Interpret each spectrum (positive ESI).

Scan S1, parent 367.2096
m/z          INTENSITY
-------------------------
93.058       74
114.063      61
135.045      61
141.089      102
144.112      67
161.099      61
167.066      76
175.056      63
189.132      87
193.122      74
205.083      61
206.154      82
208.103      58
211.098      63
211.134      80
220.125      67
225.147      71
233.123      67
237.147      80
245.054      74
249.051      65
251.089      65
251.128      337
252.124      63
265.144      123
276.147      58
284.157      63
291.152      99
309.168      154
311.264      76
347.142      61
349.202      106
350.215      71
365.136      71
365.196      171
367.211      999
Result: Best ion formula, uncertain: C18H32NaO6+. This ion alone may not settle the call. Elutes at 3.3 min.
Peak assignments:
  135.045 = C8H7O2+
  141.089 = C6H14NaO2+
  205.083 = C10H14NaO3+ loss of C8H18O3
  211.098 = C11H15O4+ loss of C7H17NaO2
  211.134 = C12H19O3+ loss of C6H13NaO3
  251.089 = C11H16NaO5+ loss of C7H16O
  251.128 = C12H20NaO4+ loss of C6H12O2
  349.202 = C18H30NaO5+ loss of H2O
  367.211 = C18H32NaO6+ (precursor)

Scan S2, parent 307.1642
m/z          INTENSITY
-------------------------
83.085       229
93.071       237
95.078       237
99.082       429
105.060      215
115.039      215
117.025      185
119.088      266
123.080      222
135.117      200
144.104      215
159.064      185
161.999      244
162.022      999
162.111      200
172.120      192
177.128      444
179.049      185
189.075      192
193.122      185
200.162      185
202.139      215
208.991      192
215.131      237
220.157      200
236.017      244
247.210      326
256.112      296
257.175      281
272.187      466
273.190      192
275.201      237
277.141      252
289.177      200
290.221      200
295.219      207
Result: Best ion formula, uncertain: C14H24N2NaO4+. This ion alone may not settle the call. Elutes at 3.6 min.

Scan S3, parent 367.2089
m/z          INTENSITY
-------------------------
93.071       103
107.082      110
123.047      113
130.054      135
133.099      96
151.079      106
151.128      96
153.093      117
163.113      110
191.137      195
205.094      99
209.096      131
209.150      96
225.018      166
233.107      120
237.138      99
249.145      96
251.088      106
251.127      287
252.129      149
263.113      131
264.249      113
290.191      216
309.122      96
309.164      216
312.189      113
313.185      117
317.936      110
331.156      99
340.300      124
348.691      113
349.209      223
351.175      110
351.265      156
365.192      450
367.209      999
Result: By mass alone: 93.071 C7H9+. No formula scored well. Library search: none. Elutes at 3.4 min.

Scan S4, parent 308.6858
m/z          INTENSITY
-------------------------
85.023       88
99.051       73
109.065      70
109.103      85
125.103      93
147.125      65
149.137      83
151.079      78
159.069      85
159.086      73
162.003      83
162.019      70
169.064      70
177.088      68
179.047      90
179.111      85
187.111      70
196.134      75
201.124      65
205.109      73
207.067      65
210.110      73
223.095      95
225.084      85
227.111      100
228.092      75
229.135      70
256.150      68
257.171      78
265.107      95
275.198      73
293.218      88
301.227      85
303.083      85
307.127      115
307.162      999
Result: No formula scored well. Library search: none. Elutes at 3.5 min.

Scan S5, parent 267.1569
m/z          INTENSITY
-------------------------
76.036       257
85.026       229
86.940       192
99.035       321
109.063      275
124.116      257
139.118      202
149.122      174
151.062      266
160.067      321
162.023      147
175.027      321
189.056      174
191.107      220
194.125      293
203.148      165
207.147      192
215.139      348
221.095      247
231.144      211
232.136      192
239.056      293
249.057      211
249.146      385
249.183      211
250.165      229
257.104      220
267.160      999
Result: Best ion formula, uncertain: C15H23O4+. This scan alone may not settle the call. Some main peaks are unassigned, so the spectrum may be mixed. Elutes at 3.5 min.

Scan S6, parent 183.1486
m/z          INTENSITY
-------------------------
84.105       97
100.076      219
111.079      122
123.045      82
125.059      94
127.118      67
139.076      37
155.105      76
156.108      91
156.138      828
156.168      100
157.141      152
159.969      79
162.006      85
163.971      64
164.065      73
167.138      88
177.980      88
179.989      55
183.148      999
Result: Likely formula C10H18N2O ([M+H]+, ion C10H19N2O+). This scan alone may not settle the call. Elutes at 3.2 min.
Peak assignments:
  100.076 = C5H10NO+ loss of C5H9N
  111.079 = C7H11O+ loss of C3H8N2
  156.138 = C9H18NO+ loss of HCN
  183.148 = C10H19N2O+ (precursor)

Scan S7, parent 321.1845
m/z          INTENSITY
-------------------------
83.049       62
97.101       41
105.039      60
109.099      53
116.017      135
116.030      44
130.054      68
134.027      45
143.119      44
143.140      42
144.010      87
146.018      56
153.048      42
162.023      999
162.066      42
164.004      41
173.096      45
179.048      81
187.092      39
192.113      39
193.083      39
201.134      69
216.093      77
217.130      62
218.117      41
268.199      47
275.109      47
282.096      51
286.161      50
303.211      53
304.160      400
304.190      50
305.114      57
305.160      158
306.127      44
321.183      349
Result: Neutral losses: NH3 to 304.160. Tentative formulas, best first: C14H29N2O4S+ 0.71. If right, neutral C14H28N2O4S, [M+H]+. Assuming C14H29N2O4S+: peaks explained: 304.160 C14H26NO4S+, 179.048 C5H11N2O3S+, 173.096 C12H13O+, 162.023 C5H8NO3S+, 153.048 C7H9N2S+, 143.119 C7H15N2O+, 134.027 C4H8NO2S+, 116.017 C4H6NOS+, 97.101 C7H13+, 83.049 C5H7O+. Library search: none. Elutes at 3.3 min.

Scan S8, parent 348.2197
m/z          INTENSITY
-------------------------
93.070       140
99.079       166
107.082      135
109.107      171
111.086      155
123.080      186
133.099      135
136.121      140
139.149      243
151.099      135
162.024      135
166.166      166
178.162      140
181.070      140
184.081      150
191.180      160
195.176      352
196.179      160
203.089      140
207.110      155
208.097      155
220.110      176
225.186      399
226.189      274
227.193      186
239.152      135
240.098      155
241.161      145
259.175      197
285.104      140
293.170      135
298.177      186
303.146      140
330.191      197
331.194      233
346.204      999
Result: Neutral losses: NH3 to 331.194. By mass alone: 139.149 C10H19+. No formula scored well. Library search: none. Elutes at 3.7 min.

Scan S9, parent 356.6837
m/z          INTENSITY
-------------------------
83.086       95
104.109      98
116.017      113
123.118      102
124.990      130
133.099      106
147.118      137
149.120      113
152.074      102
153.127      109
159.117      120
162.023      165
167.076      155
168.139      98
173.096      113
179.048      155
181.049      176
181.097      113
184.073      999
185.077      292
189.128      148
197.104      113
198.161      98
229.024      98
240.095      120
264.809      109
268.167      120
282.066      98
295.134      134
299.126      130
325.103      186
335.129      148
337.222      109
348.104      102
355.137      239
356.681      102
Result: By mass alone: 123.118 C9H15+, 104.109 C5H14NO+, 83.086 C6H11+. No formula scored well. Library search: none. Elutes at 3.7 min.

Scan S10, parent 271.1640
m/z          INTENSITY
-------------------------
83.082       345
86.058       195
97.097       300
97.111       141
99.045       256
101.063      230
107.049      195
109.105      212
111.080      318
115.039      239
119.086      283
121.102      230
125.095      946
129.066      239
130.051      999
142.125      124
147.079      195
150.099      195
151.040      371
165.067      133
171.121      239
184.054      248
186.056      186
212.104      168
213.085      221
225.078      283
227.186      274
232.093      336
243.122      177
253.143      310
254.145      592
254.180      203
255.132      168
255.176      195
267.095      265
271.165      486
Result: Best ion formula, uncertain: C13H23N2O4+. This scan alone may not settle the call. Elutes at 3.3 min.

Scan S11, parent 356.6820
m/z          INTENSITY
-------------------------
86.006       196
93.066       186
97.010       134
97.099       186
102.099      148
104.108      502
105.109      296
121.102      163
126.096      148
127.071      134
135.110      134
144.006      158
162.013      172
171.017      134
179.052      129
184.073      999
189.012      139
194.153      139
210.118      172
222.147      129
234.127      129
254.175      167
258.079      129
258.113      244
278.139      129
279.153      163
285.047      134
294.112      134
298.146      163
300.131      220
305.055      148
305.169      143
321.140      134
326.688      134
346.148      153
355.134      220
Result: By mass alone: 121.102 C9H13+, 104.108 C5H14NO+. No formula scored well. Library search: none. Elutes at 3.6 min.

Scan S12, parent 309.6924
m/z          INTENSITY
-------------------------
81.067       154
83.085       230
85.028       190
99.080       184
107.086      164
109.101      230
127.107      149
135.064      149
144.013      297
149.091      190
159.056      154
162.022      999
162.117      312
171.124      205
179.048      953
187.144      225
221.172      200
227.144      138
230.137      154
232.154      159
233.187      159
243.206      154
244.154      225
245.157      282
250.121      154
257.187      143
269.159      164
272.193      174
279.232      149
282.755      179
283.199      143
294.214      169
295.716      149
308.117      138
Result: By mass alone: 107.086 C8H11+, 83.085 C6H11+. No formula scored well. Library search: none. Elutes at 3.7 min.

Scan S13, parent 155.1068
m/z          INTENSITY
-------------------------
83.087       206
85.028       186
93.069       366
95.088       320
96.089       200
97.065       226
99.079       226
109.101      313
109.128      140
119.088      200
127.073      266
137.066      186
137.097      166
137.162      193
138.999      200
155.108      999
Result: Likely formula C9H14O2 ([M+H]+, ion C9H15O2+). Elutes at 3.6 min.

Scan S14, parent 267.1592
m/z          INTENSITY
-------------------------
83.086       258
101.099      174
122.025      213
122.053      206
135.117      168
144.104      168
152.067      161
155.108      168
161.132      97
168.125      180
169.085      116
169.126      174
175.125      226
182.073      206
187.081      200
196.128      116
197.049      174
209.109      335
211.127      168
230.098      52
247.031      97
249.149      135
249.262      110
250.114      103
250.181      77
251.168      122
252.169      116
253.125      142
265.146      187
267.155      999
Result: Neutral losses: H2O to 249.149, C5H8O4 to 135.117. By mass alone: 83.086 C6H11+. No formula scored well. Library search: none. Elutes at 3.5 min.

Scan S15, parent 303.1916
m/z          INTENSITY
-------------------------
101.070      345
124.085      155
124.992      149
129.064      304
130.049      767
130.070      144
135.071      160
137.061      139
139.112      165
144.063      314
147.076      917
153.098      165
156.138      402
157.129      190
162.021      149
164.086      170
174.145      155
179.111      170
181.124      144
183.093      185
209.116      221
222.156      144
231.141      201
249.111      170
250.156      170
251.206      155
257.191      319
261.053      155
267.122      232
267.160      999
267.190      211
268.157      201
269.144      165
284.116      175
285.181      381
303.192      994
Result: Best ion formula, uncertain: C14H27N2O5+. Elutes at 3.2 min.

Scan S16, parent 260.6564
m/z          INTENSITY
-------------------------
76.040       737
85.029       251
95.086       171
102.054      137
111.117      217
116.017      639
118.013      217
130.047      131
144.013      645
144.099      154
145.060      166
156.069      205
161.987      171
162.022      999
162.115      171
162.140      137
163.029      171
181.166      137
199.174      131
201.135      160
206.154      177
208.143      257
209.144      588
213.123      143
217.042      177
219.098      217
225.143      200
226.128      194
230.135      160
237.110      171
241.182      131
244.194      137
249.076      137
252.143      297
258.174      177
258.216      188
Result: No formula scored well. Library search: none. Elutes at 3.4 min.

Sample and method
Source: Homo sapiens
Acquired on: maXis
Preparation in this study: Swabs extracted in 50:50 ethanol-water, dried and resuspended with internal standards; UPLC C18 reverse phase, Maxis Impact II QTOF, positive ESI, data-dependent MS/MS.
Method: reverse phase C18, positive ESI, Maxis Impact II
Clinical group: healthy
Time: Week 9
Material: skin swab, armpit
Project: Lululemon clothes study
